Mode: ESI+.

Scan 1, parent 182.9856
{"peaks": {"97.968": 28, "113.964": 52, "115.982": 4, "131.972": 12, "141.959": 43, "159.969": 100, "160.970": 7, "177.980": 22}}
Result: Reads as inorganic or metal-containing ion. Eluted at 50 s.

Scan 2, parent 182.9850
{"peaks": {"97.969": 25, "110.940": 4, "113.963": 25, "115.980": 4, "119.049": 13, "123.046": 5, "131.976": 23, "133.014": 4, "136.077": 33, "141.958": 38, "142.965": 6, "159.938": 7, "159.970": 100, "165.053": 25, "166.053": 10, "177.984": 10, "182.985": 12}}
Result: Reads as inorganic or metal-containing ion. Eluted at 27 s.

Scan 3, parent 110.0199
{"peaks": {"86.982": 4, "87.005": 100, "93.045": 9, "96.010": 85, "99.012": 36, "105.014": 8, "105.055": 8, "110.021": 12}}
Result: Probably not a sample metabolite as such: magnesium adduct ion, MgC2H7O2Na+. This scan alone may not settle the call. Eluted at 44 s.

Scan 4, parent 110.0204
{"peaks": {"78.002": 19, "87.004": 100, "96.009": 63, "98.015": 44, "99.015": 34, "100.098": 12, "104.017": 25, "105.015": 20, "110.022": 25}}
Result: Probably not a sample metabolite as such: magnesium adduct ion, MgC2H4N3O+. This scan alone may not settle the call. Eluted at 53 s.

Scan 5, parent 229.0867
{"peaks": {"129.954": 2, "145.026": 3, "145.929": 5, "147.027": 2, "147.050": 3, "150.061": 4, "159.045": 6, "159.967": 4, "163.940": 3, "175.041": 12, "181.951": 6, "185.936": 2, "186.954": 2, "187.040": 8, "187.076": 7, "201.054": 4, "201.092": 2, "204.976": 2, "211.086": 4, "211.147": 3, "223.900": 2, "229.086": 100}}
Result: Ion formula C14H13O3+; adduct and structure open. Eluted at 54 s.

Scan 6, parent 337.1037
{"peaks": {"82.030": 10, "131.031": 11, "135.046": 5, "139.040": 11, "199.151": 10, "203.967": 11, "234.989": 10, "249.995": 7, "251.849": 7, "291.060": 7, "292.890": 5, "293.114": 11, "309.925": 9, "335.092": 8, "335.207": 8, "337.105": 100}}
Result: Ion formula C18H18NaO5+; adduct and structure open. Another ion of the same compound would help confirm this. Eluted at 30 s.

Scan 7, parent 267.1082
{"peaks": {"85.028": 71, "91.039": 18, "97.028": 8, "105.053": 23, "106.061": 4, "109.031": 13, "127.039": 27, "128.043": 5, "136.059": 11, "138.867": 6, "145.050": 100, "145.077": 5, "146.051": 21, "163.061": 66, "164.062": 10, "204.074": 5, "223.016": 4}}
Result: Best ion formula, uncertain: C10H19O8+. Eluted at 35 s.
Peak assignments: m/z 85.028 C4H5O2+ | m/z 91.039 C3H7O3+ | m/z 97.028 C5H5O2+ | m/z 127.039 C6H7O3+ | m/z 145.050 C6H9O4+ | m/z 163.061 C6H11O5+

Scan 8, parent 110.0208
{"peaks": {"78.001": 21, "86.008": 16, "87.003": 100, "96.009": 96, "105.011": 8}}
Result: Probably not a sample metabolite as such: magnesium adduct ion, MgC2H4N3O+. This scan alone may not settle the call. Eluted at 60 s.

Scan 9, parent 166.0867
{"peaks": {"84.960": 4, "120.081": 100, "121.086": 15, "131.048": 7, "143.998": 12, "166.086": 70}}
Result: C9H12NO2+; most likely C9H11NO2 as [M+H]+. No structure assigned. This scan alone may not settle the call. Eluted at 48 s.
Peak assignments: m/z 120.081 C8H10N+ loss of CH2O2 | m/z 166.086 C9H12NO2+ (precursor)
Chance of each structure: Cinnamic acid, O=C(O)C=Cc1ccccc1 as [M+NH4]+ (17%) | Phenylalanine, NC(Cc1ccccc1)C(=O)O as [M+H]+ (6%) | none of these (77%)

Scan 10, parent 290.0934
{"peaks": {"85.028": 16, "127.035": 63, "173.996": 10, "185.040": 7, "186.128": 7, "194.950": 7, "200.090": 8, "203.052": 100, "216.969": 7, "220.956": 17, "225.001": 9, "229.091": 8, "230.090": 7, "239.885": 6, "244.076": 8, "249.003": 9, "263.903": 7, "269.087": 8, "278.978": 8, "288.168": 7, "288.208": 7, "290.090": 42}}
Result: Best ion formula, uncertain: C10H18NaO8+. The selected precursor is its M+1 isotope peak. Eluted at 35 s.

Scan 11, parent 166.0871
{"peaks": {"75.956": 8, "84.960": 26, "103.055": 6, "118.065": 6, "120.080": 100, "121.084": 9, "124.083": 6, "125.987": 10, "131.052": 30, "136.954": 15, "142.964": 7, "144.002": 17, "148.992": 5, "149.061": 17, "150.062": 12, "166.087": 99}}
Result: C9H12NO2+; most likely C9H11NO2 as [M+H]+. No structure assigned. This scan alone may not settle the call. Eluted at 41 s.
Peak assignments: m/z 103.055 C8H7+ loss of CH5NO2 | m/z 118.065 C8H8N+ loss of CH4O2 | m/z 120.080 C8H10N+ loss of CH2O2 | m/z 149.061 C9H9O2+ loss of NH3 | m/z 166.087 C9H12NO2+ (precursor)
Chance of each structure for C9H11NO2 [M+H]+: Phenylalanine, NC(Cc1ccccc1)C(=O)O (24%) | none of these (76%)

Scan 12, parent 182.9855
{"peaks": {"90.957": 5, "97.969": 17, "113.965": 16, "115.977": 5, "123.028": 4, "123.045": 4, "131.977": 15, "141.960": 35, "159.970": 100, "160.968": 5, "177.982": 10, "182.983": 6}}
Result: Reads as inorganic or metal-containing ion. Eluted at 29 s.

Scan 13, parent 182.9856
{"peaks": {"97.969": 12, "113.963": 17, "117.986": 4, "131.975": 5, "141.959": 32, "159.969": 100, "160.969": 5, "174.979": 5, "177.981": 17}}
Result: Reads as inorganic or metal-containing ion. Eluted at 59 s.

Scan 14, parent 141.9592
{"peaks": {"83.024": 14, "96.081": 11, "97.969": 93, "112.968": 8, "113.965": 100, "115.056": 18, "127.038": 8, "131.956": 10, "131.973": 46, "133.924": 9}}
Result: Reads as inorganic or metal-containing ion. Eluted at 40 s.

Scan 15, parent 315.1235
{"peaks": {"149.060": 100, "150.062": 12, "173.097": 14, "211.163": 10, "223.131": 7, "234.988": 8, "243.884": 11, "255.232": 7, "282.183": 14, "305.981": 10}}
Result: Best ion formula, uncertain: C18H19O5+. Eluted at 32 s.
Peak assignments: m/z 149.060 C9H9O2+ | m/z 173.097 C12H13O+
Chance of each structure for C18H18O5 [M+H]+: Diethylene glycol dibenzoate, O=C(OCCOCCOC(=O)c1ccccc1)c1ccccc1 (11%) | none of these (89%)

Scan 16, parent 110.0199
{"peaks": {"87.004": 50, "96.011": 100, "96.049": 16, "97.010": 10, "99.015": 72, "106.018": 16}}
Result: Probably not a sample metabolite as such: magnesium adduct ion, MgC2H7O2Na+. This scan alone may not settle the call. Eluted at 54 s.

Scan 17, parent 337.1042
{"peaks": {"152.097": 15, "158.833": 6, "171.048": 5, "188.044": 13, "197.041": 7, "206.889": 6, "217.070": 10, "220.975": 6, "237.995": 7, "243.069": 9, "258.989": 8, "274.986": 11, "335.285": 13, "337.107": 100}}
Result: Best ion formula, uncertain: C18H18NaO5+. Another ion of the same compound would help confirm this. Eluted at 28 s.

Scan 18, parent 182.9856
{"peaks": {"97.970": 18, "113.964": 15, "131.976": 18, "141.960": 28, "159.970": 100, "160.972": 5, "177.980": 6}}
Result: Reads as inorganic or metal-containing ion. Eluted at 53 s.

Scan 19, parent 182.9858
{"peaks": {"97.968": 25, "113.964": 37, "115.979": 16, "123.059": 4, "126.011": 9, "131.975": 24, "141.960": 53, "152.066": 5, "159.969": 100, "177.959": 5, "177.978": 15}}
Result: Reads as inorganic or metal-containing ion. Eluted at 51 s.

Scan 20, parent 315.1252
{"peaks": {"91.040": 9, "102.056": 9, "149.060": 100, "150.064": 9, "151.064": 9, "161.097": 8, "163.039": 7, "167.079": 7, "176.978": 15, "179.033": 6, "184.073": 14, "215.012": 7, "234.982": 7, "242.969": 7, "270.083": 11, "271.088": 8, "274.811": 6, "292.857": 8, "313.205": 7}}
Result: [M+H]+ of C18H18O5, probably Diethylene glycol dibenzoate, O=C(OCCOCCOC(=O)c1ccccc1)c1ccccc1. This scan alone may not settle the call. Eluted at 31 s.
Peak assignments: m/z 91.040 C3H7O3+ | m/z 149.060 C9H9O2+ (*CCOC(=O)c1ccccc1) | m/z 161.097 C11H13O+ | m/z 163.039 C9H7O3+
Chance of each structure for C18H18O5 [M+H]+: Diethylene glycol dibenzoate, O=C(OCCOCCOC(=O)c1ccccc1)c1ccccc1 (79%) | none of these (21%)

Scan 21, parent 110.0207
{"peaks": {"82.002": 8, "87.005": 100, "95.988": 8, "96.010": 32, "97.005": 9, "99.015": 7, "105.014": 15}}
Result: Probably not a sample metabolite as such: magnesium adduct ion, MgC2H4N3O+. This scan alone may not settle the call. Eluted at 58 s.

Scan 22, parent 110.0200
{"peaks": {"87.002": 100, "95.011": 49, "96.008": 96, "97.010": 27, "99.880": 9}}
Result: Probably not a sample metabolite as such: magnesium adduct ion, MgC2H7O2Na+. This scan alone may not settle the call. Eluted at 50 s.

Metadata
Organism or sample type: Citrus sinensis
MS platform: maXis 4G
Preparation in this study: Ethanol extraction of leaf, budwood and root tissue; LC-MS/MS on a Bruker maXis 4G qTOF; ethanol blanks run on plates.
Setting: orchard grove
Extract: ethanol
Strain: Ruby Red scion
Genotype: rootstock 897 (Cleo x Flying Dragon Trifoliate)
Material: Roots
Disease rating: 2
Health: Survivor
Study: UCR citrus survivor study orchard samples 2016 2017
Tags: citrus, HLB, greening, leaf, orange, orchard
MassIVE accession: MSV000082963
